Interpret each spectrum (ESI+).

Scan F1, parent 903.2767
major, > 20 %	287.0544 [C15H11O6+]	433.1127 [C21H21O10+]
minor, ≤ 20 %	288.0580	434.1163	595.1650 [C27H31O15+]	129.0541 [C6H9O3+]	147.0646	85.0290	145.0493	435.1189	289.0603
Annotation?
Tentatively CC1OC(OCC2OC(OC3C(Oc4c(-c5ccc(O)cc5)oc5cc(OC6OC(C)C(O)C(O)C6O)cc(O)c5c4=O)OC(CO)C(O)C3O)C(O)C(O)C2O)C(O)C(O)C1O or a related isomer (C39H50O24, [M+H]+). Likely class: Flavonoids. Elutes at 3.4 min.
Structure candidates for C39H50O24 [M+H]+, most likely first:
CC1OC(Oc2c(-c3ccc(O)cc3)oc3cc(OC4OC(C)C(O)C(O)C4OC4OC(CO)C(O)C(O)C4OC4OC(CO)C(O)C(O)C4O)cc(O)c3c2=O)C(O)C(O)C1O: 0.13
CC1OC(OCC2OC(OC3C(Oc4c(-c5ccc(O)cc5)oc5cc(OC6OC(C)C(O)C(O)C6O)cc(O)c5c4=O)OC(CO)C(O)C3O)C(O)C(O)C2O)C(O)C(O)C1O: 0.08
CC1OC(OC2C(O)C(C)OC(Oc3cc(O)c4c(=O)c(OC5OC(COC6OC(CO)C(O)C(O)C6O)C(O)C(O)C5O)c(-c5ccc(O)cc5)oc4c3)C2O)C(O)C(O)C1O: 0.07
CC1OC(Oc2cc(O)c3c(=O)c(OC4OC(C)C(OC5OC(CO)C(O)C(O)C5O)C(O)C4O)c(-c4ccc(O)cc4)oc3c2)C(O)C(O)C1OC1OC(CO)C(O)C(O)C1O: 0.04
something else: 0.68

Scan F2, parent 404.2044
major, > 20 %	344.1839 [C18H27NNaO4+]	404.2039 [C20H31NNaO6+ precursor]
minor, ≤ 20 %	345.1884	147.1163	344.1289
Which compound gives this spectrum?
Tentative composition C20H31NNaO6+. Elutes at 4.4 min.

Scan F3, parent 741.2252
major, > 20 %	287.0552 [C15H11O6+]	433.1118 [C21H21O10+]
minor, ≤ 20 %	288.0589	434.1175	85.0285 [C4H5O2+]	423.0767	129.0525	289.0619
What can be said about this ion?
Tentatively CC1OC(Oc2c(-c3ccc(O)cc3)oc3cc(OC4OC(CO)C(O)C(O)C4OC4OC(C)C(O)C(O)C4O)cc(O)c3c2=O)C(O)C(O)C1O or a related isomer (C33H40O19, [M+H]+). Elutes at 3.7 min.
Structure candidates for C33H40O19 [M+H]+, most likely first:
CC1OC(Oc2cc(O)c3c(=O)c(OC4OC(C)C(O)C(O)C4OC4OC(CO)C(O)C(O)C4O)c(-c4ccc(O)cc4)oc3c2)C(O)C(O)C1O: 0.13
CC1OC(Oc2cc(O)c3c(=O)c(OC4OC(C)C(OC5OC(CO)C(O)C(O)C5O)C(O)C4O)c(-c4ccc(O)cc4)oc3c2)C(O)C(O)C1O: 0.13
Kaempferol-3-Glucoside-2''-Rhamnoside-7-Rhamnoside, CC1OC(Oc2cc(O)c3c(=O)c(OC4OC(CO)C(O)C(O)C4OC4OC(C)C(O)C(O)C4O)c(-c4ccc(O)cc4)oc3c2)C(O)C(O)C1O: 0.08
CC1OC(Oc2c(-c3ccc(O)cc3)oc3cc(OC4OC(CO)C(O)C(O)C4OC4OC(C)C(O)C(O)C4O)cc(O)c3c2=O)C(O)C(O)C1O: 0.08
something else: 0.58

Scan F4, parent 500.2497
major, > 20 %	191.1064 [C12H15O2+]	482.2403 [C24H36NO9+]	320.1853 [C18H26NO4+]	173.0960 [C12H13O+]	353.1603 [C18H25O7+]
minor, ≤ 20 %	145.0606	163.1109 [C11H15O+]	145.0999	483.2465	192.1079	302.1741 [C18H24NO3+]	248.1657 [C15H22NO2+]	174.1005	321.1860	119.0902	209.1136
Which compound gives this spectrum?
Tentative composition C24H38NO10+. Elutes at 3.7 min.

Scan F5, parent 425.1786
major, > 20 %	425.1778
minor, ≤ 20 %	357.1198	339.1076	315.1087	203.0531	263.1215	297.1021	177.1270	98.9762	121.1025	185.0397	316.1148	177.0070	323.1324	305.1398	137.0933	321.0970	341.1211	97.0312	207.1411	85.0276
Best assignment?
Likely formula C19H30O9 ([M+Na]+, ion C19H30NaO9+). Elutes at 3.7 min.

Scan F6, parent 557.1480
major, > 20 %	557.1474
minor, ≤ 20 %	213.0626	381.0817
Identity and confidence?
The ion is C19H34KO16+. This ion alone may not settle the call. Elutes at 0.2 min.

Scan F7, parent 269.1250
major, > 20 %	139.0389 [C8H6NNa+•]
minor, ≤ 20 %	140.0432	98.9755	182.0563 [C10H9NNaO+]	245.0443	227.0215	116.9880	165.0044	128.9859	146.9924	123.0440 [C7H7O2+]	219.0206	111.0425 [C4H8NaO2+]	110.9730	246.0412	213.0065	134.9961	237.0238
What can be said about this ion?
Tentative composition C14H18N2NaO2+. This ion alone may not settle the call. Elutes at 1.5 min.

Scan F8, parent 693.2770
major, > 20 %	319.1291 [C16H19N2O5+]	301.1170 [C16H17N2O4+]	337.1391 [C16H21N2O6+]
minor, ≤ 20 %	320.1342	204.0659 [C11H10NO3+]	302.1220	325.1159 [C18H17N2O4+]	166.0836	506.1971 [C32H28NO5+]	357.1453 [C19H21N2O5+]	287.0586	205.0649	675.2770
Annotation?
Likely formula C35H40N4O11 ([M+H]+, ion C35H41N4O11+). Elutes at 4.1 min.
Structure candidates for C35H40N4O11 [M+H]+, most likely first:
COC(=O)C1C(=O)c2c([nH]c(Cc3[nH]c(C=O)c(C)c3CCO)c2C)C1c1[nH]c(C=C2NC(=O)C(C(O)CO)=C2CO)c(C)c1CCC(=O)O (in silico): 0.11
something else: 0.89

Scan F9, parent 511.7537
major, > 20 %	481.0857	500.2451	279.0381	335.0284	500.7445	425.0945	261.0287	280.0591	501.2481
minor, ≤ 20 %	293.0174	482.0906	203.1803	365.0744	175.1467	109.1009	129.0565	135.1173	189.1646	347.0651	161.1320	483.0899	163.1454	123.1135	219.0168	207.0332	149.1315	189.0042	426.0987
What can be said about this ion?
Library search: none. No formula scored well. Fragments with one fitting formula: 161.1320 C12H17+, 149.1315 C11H17+, 135.1173 C10H15+, 109.1009 C8H13+. Elutes at 5.8 min.

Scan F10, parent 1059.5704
major, > 20 %	423.3615 [C30H47O+]	424.3643
minor, ≤ 20 %	405.3526 [C30H45+]	599.3973 [C29H59O12+]	147.0657 [C6H11O4+]	141.0182 [C6H5O4+]	217.1943 [C16H25+]	365.3195 [C27H41+]	163.0583	600.3970	441.3770	406.3590	581.3869	159.0279 [C6H7O5+]	203.1758	177.1669	425.3730	207.1778	201.1599	111.0424	255.2155	205.1607	423.2898	163.1473	305.0854	243.2145	129.0561	511.3915
What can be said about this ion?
Likely formula C53H86O21 ([M+H]+, ion C53H87O21+). Elutes at 5.9 min.

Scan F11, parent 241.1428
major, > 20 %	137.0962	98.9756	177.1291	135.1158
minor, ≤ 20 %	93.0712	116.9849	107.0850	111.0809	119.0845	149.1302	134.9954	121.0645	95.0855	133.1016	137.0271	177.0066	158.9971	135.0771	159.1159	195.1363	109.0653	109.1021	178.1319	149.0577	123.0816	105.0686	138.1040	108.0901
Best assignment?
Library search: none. No formula scored well. Neutral losses: C6H10O4 to 95.0855. Fragments with one fitting formula: 137.0962 C9H13O+, 135.1158 C10H15+, 133.1016 C10H13+, 111.0809 C7H11O+, 109.0653 C7H9O+, 107.0850 C8H11+, 95.0855 C7H11+. Elutes at 3.8 min.

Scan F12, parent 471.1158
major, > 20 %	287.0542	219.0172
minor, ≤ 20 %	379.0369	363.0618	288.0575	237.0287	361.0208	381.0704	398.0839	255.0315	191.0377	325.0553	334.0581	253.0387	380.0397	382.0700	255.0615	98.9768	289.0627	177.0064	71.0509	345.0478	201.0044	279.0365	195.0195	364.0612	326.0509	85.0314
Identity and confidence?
Probably not a sample metabolite as such: iron adduct ion, FeC16H31O12+. Elutes at 3.4 min.

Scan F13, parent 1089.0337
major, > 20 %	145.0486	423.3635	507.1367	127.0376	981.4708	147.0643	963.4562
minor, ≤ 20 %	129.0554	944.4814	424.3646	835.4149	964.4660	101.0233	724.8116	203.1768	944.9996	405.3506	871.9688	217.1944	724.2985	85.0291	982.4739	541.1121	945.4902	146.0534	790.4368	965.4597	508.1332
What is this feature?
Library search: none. No formula scored well. Fragments with one fitting formula: 129.0554 C6H9O3+, 101.0233 C4H5O3+, 85.0291 C4H5O2+. Elutes at 6.1 min.

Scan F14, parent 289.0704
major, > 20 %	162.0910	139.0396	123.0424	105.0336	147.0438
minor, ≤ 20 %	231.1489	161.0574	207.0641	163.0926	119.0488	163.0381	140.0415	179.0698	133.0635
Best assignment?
Likely formula C15H12O6 ([M+H]+, ion C15H13O6+). Much of the strong signal is not assigned to this ion. Elutes at 1.8 min.

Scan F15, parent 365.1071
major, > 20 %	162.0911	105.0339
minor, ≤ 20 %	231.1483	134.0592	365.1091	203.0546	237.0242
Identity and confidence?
Tentative composition C12H22NaO11+. A better scan would help confirm this. Much of the strong signal is not assigned to this ion. Elutes at 3.6 min.

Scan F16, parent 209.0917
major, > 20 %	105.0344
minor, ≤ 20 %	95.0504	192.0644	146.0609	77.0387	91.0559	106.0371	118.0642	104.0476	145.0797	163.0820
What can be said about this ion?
Tentative composition C10H13N2O3+. This spectrum alone may not be enough to confirm it. Elutes at 0.6 min.

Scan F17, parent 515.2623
major, > 20 %	269.1255	210.0517	182.0571 [C10H9NNaO+]
minor, ≤ 20 %	270.1293	211.0569	183.0616	271.1310
What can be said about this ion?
Tentative composition C28H36N4NaO4+. Elutes at 1.4 min.

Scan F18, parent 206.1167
major, > 20 %	118.0649 [C8H8N+]	146.0591 [C9H8NO+]	143.0723 [C10H9N+•]	132.0815 [C9H10N+]	144.0802 [C10H10N+]	70.0662	142.0645 [C10H8N+]	115.0547 [C9H7+]
minor, ≤ 20 %	130.0647 [C9H8N+]	188.0708	147.0652	170.0596	117.0598	159.0888	155.0587	119.0663	160.0757 [C10H10NO+]	91.0560	71.0710	145.0840
Identity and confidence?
Tentative composition C12H16NO2+. Elutes at 0.9 min.

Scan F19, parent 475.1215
major, > 20 %	475.1216 [C21H24NaO11+ precursor]	139.0386 [C7H7O3+]
minor, ≤ 20 %	237.0282	337.0894	140.0404	371.0651	219.0192	389.0637	161.0168	390.0770	338.0887	334.0756	245.0383	353.0609 [C17H14NaO7+]	291.0901	365.0533
Annotation?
Tentative composition C21H24NaO11+. Elutes at 1.5 min.
Structure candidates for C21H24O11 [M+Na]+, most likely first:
CC1OC(OC2Cc3c(O)cc(O)cc3OC2c2cc(O)c(O)c(O)c2)C(O)C(O)C1O: 0.07
Catechin 3'-glucoside, OCC1OC(Oc2cc(C3Oc4cc(O)cc(O)c4CC3O)ccc2O)C(O)C(O)C1O: 0.07
Catechin 3-O-glucose, OCC1OC(OC2Cc3c(O)cc(O)cc3OC2c2ccc(O)c(O)c2)C(O)C(O)C1O: 0.04
OCC1OC(C2(c3ccc(O)c(O)c3)Oc3cc(O)cc(O)c3CC2O)C(O)C(O)C1O: 0.03
something else: 0.79

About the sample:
Source given for the study: food metagenome
Instrument: maXis
Preparation in this study: Standard ethanol extraction; C18 reversed-phase UHPLC; Bruker maXis Impact QTOF, positive polarity LC-MS/MS.
This injection: material: black lentil; extract: ethanol; method: C18 RP-UHPLC, positive mode, maXis Impact
Study: GFOP - Food - Plate11 grain nut
Accession: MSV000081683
